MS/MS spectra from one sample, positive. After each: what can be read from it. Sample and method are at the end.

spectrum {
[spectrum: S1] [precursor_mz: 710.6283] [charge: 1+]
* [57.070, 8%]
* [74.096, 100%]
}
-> Best ion formula, uncertain: C43H84NO6+. A better scan would help confirm this. Elutes at 22.0 min. Energy setting: 30.
Assigned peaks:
  57.070 C4H9+

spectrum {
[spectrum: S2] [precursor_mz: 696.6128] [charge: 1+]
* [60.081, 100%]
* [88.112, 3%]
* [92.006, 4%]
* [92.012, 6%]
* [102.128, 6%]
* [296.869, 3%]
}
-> Best ion formula, uncertain: C42H82NO6+. Elutes at 22.0 min. Energy setting: 30.
Assigned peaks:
  102.128 C6H16N+
  60.081 C3H10N+

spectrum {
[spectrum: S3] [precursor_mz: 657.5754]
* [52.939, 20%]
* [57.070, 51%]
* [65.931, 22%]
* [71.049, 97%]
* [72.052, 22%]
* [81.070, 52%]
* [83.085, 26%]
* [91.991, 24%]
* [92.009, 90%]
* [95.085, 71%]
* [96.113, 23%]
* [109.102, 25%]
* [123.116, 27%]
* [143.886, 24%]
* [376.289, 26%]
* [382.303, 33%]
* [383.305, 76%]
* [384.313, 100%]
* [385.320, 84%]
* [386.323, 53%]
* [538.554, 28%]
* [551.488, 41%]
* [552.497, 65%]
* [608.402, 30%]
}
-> Best ion formula, uncertain: C38H77N2O6+. This ion alone may not settle the call. Elutes at 22.0 min. Energy setting: 30.
Assigned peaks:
  552.497 C34H66NO4+
  538.554 C35H72NO2+
  123.116 C9H15+
  109.102 C8H13+
  95.085 C7H11+
  83.085 C6H11+
  81.070 C6H9+
  71.049 C4H7O+
  57.070 C4H9+

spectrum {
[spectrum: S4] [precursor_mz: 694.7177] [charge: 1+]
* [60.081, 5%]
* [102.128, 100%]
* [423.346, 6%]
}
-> Tentative formulas, best first: C44H92N3O2+ 0.53. If C44H92N3O2+: assigned ions: 102.128 C6H16N+, 60.081 C3H10N+. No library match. Elutes at 22.1 min. Energy setting: 30.

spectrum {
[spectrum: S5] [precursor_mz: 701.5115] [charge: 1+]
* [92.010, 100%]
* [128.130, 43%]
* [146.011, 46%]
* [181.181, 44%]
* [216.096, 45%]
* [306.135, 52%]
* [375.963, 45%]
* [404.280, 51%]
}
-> Ion formula C41H74KO6+; adduct and structure open. This ion alone may not settle the call. Much of the strong signal is not assigned to this ion. Elutes at 22.0 min. Energy setting: 30.

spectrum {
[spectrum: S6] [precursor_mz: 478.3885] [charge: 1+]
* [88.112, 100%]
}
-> Best ion formula, uncertain: C29H52NO4+. Elutes at 22.0 min. Energy setting: 30.
Assigned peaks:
  88.112 C5H14N+

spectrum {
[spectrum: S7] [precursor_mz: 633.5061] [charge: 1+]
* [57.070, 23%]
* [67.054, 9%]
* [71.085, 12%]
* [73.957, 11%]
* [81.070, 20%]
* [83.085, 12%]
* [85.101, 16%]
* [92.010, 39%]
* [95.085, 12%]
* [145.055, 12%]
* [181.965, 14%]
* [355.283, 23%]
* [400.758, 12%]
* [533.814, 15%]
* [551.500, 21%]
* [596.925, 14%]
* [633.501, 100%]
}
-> Low-mass fragments fit 95.085 C7H11+, 85.101 C6H13+, 83.085 C6H11+, 81.070 C6H9+, 71.085 C5H11+, 67.054 C5H7+, 57.070 C4H9+. Tentative formulas, best first: C37H70NaO6+ 0.23; C39H69O6+ 0.09. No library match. Elutes at 22.0 min. Energy setting: 30.

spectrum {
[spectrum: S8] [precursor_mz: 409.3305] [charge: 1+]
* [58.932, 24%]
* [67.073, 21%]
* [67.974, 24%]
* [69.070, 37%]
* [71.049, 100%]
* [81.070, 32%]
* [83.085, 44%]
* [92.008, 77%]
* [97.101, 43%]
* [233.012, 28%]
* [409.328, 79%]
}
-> Low-mass fragments fit 97.101 C7H13+, 83.085 C6H11+, 81.070 C6H9+, 71.049 C4H7O+, 69.070 C5H9+. Formula: undetermined. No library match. Elutes at 22.0 min. Energy setting: 30.

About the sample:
Organism or sample type: Mus musculus
Mass spectrometer: Thermo Q Exactive Orbitrap
Treatment: odd-chain fatty acid mix (FA 15:0, FA 17:0)
Dose: 100 uM
Material: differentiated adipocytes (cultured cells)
Genotype: wild type
Time: 96 h
Strain: 3T3-L1
Study: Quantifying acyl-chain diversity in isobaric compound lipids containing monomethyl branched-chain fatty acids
